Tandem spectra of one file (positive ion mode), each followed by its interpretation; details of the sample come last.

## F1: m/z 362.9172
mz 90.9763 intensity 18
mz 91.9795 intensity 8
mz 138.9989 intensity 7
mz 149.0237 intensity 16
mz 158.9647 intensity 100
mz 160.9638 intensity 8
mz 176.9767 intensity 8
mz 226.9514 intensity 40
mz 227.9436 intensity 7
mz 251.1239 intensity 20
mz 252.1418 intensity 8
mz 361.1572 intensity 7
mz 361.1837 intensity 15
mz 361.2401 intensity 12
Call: Reads as inorganic or metal-containing ion. (p = 0.80). Retention 2704 s.

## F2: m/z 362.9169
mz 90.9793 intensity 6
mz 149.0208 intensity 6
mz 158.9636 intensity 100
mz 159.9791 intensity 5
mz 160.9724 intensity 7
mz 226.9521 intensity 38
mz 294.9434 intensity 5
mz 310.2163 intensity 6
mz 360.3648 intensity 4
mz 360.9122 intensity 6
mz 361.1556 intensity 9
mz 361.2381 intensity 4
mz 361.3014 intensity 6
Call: Reads as inorganic or metal-containing ion. (p = 0.80). Retention 2666 s.

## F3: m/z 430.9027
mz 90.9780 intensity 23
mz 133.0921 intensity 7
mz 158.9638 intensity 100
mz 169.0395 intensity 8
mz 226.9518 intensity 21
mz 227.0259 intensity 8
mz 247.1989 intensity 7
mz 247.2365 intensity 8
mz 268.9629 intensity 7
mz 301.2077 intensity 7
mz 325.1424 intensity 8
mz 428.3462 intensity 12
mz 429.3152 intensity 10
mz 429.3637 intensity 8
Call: Reads as inorganic or metal-containing ion. (p = 0.80). Retention 2683 s.

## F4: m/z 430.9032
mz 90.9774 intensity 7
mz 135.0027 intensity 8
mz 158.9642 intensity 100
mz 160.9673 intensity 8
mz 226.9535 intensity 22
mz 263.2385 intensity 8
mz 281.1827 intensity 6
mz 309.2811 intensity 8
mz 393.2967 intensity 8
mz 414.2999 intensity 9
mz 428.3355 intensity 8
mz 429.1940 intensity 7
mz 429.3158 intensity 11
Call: Reads as inorganic or metal-containing ion. (p = 0.80). Retention 2714 s.

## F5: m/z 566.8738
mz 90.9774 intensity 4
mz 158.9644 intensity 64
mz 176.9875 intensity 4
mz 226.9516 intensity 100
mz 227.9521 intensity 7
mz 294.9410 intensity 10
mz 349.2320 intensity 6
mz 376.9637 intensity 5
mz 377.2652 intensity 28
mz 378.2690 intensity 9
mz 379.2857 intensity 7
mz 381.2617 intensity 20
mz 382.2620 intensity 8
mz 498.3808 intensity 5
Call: Reads as inorganic or metal-containing ion. A better scan would help confirm this. (p = 0.75). Retention 2639 s.

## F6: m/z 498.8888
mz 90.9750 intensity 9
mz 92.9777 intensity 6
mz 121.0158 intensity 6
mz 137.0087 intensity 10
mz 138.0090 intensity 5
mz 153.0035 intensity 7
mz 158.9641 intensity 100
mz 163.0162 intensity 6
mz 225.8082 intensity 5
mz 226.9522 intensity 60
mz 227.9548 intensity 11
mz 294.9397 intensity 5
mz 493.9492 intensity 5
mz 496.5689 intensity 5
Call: Reads as inorganic or metal-containing ion. (p = 0.80). Retention 2696 s.

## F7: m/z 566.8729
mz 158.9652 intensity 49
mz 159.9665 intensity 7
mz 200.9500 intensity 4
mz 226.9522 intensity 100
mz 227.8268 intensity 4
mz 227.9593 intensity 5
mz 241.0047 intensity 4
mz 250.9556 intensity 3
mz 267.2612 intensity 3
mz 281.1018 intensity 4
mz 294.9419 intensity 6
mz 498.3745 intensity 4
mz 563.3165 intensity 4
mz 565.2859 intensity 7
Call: Reads as inorganic or metal-containing ion. (p = 0.80). Retention 2691 s.

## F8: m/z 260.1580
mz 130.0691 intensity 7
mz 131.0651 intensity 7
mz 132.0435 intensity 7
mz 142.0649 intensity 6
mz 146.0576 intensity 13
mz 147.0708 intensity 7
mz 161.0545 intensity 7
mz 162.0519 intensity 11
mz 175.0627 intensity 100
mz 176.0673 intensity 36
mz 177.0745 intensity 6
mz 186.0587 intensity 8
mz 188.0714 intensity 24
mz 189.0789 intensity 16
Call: Likely calcium adduct ion: CaC14H24N2+. (p = 0.55). Retention 2678 s.

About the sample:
Organism or sample type: Pseudomonas aeruginosa
Instrument: maXis
Preparation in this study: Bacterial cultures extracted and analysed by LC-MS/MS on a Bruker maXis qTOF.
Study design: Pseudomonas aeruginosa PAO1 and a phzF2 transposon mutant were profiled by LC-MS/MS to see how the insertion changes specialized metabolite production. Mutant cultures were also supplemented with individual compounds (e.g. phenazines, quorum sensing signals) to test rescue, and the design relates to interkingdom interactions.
Strain: PAO1
Genotype: wild type
Dataset: Paeruginosa PAO1 - PhzF2 metabolomics
